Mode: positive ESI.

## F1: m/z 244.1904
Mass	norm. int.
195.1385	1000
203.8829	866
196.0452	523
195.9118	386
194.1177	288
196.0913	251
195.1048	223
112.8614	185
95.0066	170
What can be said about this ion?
Tentatively Methyl dihydrojasmonate, CCCCCC1C(=O)CCC1CC(=O)OC (C13H22O3, [M+NH4]+). Some main peaks are unassigned, so the spectrum may be mixed.
